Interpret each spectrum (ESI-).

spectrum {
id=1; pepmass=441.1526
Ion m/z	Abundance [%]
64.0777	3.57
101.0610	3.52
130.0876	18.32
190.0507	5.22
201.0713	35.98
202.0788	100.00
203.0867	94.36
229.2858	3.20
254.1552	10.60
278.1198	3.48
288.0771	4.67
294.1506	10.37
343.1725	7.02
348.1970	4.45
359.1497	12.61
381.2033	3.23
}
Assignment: Small ions: 130.0876 C6H12NO2-. The spectrum may be mixed. tR 2.3 min. Collision energy 40.

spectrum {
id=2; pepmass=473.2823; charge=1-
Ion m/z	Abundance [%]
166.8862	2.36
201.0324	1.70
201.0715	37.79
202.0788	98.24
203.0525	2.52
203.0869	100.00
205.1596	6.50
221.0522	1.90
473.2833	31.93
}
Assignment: Tentative formulas, best first: C28H42O4P- (91% of fragment height). If right, neutral C28H43O4P, [M-H]-. tR 2.3 min. Collision energy 40.

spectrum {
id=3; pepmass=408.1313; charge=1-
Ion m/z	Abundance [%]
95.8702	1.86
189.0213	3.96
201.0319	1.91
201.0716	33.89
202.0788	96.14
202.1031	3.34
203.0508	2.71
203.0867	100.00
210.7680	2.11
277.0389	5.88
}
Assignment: No confident match or formula. tR 2.3 min. Collision energy 40.

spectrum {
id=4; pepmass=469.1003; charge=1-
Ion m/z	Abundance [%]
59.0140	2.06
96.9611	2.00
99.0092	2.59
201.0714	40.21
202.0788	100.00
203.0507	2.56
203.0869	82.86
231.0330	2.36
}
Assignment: No confident match or formula. tR 2.3 min. Collision energy 40.

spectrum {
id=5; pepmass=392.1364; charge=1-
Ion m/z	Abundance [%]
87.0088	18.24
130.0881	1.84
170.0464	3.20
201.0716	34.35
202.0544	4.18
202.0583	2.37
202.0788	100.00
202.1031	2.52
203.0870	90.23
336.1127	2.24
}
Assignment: Small ions: 87.0088 C3H3O3-. The spectrum may be mixed. tR 2.3 min. Collision energy 40.

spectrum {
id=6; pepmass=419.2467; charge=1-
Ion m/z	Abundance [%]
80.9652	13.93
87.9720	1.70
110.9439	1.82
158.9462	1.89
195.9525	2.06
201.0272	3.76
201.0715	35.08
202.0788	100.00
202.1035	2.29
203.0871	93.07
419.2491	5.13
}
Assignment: Tentative formulas, best first: C21H39O6S- (81% of fragment height). tR 2.3 min. Collision energy 40.

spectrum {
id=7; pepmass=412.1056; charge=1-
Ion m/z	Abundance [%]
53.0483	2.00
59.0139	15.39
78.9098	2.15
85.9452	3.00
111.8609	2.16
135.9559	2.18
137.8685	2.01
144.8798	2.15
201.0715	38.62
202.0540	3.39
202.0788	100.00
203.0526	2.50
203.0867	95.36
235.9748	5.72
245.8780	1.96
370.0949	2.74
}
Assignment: Small ions: 59.0139 C2H3O2-. tR 2.3 min. Collision energy 40.

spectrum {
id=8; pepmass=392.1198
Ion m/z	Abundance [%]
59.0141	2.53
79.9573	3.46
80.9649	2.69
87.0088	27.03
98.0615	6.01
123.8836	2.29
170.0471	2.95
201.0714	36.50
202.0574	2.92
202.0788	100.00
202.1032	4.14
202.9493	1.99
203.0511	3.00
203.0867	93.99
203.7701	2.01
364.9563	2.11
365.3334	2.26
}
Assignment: Small ions: 98.0615 C5H8NO-, 87.0088 C3H3O3-. Tentative formulas, best first: C18H23N3O3PS- (83% of fragment height). The spectrum may be mixed. tR 2.3 min. Collision energy 40.

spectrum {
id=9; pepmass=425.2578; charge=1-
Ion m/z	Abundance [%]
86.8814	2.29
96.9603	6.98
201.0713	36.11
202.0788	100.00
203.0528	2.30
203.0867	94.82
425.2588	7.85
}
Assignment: Tentative formulas, best first: C20H41O7S- (90% of fragment height). If right, neutral C20H42O7S, [M-H]-. The spectrum may be mixed. tR 2.3 min. Collision energy 40.

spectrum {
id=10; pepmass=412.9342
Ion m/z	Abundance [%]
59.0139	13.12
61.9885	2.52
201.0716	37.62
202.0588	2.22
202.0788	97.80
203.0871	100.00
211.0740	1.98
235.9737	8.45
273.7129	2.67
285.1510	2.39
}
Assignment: Small ions: 59.0139 C2H3O2-. Tentative formulas, best first: C17H12BrCl2O3- (74% of fragment height). The spectrum may be mixed. tR 2.3 min. Collision energy 40.

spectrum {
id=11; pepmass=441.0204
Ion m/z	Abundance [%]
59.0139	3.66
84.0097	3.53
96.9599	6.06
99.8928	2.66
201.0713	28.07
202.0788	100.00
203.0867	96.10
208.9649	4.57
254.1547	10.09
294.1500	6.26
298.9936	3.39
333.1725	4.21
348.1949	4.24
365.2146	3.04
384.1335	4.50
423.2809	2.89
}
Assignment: Tentative formulas, best first: C22H14ClO6S- (64% of fragment height). The spectrum may be mixed. tR 2.4 min. Collision energy 40.

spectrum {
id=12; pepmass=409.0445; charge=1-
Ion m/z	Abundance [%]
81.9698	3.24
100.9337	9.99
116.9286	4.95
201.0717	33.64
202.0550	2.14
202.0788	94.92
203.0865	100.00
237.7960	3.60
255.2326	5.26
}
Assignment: Probably not a sample metabolite as such: copper adduct ion, CuC14H20NO9-. Estimated probability 0.54. tR 2.4 min. Collision energy 40.

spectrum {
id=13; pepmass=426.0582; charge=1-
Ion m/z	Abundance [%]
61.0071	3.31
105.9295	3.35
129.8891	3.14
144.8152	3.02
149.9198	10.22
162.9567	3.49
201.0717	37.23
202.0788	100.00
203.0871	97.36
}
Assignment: Unassigned. The spectrum may be mixed. tR 2.4 min. Collision energy 40.

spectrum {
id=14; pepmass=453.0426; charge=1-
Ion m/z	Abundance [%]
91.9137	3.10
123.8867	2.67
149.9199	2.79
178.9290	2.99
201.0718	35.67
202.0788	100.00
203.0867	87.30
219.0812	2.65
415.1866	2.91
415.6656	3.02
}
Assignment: Probably not a sample metabolite as such: copper adduct ion, CuC14H23O11Na-. Estimated probability 0.60. tR 2.4 min. Collision energy 40.

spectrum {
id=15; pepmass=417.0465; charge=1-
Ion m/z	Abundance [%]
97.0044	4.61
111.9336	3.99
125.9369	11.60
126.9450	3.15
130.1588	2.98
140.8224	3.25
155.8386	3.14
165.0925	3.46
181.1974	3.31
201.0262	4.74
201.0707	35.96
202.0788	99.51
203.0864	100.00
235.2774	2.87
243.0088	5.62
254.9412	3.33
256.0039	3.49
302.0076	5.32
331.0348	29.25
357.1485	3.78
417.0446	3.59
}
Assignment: Tentative formulas, best first: C23H14ClN2O2S- (69% of fragment height). tR 2.5 min. Collision energy 40.

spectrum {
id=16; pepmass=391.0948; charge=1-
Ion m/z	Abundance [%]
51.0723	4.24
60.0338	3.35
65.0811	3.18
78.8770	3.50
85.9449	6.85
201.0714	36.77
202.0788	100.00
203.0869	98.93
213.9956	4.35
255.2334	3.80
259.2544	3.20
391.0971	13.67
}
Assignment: Tentative formulas, best first: C19H20O7P- (62% of fragment height); C20H20ClO6- (62% of fragment height). If right, neutral C19H21O7P, [M-H]-. tR 2.5 min. Collision energy 40.

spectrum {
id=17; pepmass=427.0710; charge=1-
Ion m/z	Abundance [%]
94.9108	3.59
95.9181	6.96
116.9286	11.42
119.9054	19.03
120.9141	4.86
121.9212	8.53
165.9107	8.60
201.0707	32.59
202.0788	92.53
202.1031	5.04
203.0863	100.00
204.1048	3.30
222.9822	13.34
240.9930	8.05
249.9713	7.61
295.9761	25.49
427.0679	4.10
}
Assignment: Probably not a sample metabolite as such: copper adduct ion, CuC15H25N2O6Cl-. Estimated probability 0.60. tR 2.5 min. Collision energy 40.

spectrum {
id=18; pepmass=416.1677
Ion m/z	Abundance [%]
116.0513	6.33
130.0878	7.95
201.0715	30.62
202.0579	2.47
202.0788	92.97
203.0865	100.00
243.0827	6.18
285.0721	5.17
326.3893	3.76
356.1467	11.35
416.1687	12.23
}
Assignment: Neutral losses: C2H4O2 to 356.1467. Small ions: 130.0878 C6H12NO2-. Tentative formulas, best first: C17H26N3O9- (80% of fragment height). tR 2.5 min. Collision energy 40.

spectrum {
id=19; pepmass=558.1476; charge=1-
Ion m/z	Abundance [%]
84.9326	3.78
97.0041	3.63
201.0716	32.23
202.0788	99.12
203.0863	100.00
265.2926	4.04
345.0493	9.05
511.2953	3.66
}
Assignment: Tentative formulas, best first: C23H28NO15- (79% of fragment height). tR 2.5 min. Collision energy 40.

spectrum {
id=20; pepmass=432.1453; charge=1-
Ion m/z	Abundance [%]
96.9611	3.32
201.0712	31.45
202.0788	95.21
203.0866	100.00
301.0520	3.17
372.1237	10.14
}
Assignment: Neutral losses: C2H4O2 to 372.1237. Tentative formulas, best first: C25H22NO6- (89% of fragment height). If right, neutral C25H23NO6, [M-H]-. tR 2.5 min. Collision energy 40.

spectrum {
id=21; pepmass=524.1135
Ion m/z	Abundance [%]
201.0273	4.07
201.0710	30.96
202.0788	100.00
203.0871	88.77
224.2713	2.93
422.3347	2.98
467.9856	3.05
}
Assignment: Tentative formulas, best first: C31H20F2NO3S- (84% of fragment height). The spectrum may be mixed. tR 2.5 min. Collision energy 40.

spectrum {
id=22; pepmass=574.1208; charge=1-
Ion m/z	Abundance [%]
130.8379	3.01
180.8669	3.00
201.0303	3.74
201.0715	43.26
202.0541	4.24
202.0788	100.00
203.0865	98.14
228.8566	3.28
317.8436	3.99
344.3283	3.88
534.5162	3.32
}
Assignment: Tentative formulas, best first: C18H30N3O14P2- (73% of fragment height). tR 2.5 min. Collision energy 40.

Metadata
Mass spectrometer: Thermo Orbitrap Exploris 120
Preparation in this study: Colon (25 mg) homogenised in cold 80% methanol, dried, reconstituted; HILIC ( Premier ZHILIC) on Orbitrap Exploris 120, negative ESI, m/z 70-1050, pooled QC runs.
Run type: pooled QC
Sample: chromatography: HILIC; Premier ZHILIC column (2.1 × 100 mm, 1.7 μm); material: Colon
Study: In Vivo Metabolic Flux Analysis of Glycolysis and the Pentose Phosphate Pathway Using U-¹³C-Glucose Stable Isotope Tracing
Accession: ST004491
